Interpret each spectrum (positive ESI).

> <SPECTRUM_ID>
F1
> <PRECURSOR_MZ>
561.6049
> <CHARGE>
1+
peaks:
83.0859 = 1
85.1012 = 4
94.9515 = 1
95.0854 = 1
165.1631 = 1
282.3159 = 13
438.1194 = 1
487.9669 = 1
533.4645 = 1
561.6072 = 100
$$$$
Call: Ion formula probably C38H77N2+. This scan alone may not settle the call. Confidence 0.82. Retention 7.2 min.
Candidates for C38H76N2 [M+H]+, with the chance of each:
  1-heptadecyl-3-octadecyl-2H-imidazole, CCCCCCCCCCCCCCCCCCN1C=CN(CCCCCCCCCCCCCCCCC)C1 26%
  2-dodecyl-1-heptadecyl-3-hexyl-2H-imidazole, CCCCCCCCCCCCCCCCCN1C=CN(CCCCCC)C1CCCCCCCCCCCC 4%
  not listed 70%

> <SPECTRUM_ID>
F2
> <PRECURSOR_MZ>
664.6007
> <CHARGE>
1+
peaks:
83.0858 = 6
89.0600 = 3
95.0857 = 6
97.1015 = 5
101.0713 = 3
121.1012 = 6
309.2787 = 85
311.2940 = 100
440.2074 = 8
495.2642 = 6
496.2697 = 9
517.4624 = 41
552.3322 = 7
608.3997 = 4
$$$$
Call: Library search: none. Tentative formulas, best first: C45H78NO2+ (69% of fragment height). Fragments with one fitting formula: 121.1012 C9H13+, 97.1015 C7H13+, 95.0857 C7H11+, 83.0858 C6H11+. Retention 7.2 min.

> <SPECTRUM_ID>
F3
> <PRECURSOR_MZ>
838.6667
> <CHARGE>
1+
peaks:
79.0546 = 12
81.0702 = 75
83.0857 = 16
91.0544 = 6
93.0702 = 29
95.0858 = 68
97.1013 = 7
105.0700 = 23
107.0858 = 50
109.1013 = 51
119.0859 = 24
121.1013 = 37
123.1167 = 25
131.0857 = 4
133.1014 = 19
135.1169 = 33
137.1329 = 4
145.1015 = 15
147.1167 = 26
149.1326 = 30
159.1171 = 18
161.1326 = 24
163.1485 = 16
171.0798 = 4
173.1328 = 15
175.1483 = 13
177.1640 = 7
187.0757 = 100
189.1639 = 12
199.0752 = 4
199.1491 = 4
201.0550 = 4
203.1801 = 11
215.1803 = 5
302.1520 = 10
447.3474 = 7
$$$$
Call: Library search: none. No formula scored well. Fragments with one fitting formula: 121.1013 C9H13+, 109.1013 C8H13+, 107.0858 C8H11+, 95.0858 C7H11+, 81.0702 C6H9+. Retention 7.2 min.

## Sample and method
Acquired on: Q-Exactive
Study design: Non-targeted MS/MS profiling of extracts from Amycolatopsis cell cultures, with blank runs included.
Run details: run type: blank; method: Q-Exactive LC-MS/MS
Study: Amycolatopsis Extracts
Tags: Amycolatopsis, LC-MS/MS, extracts
MassIVE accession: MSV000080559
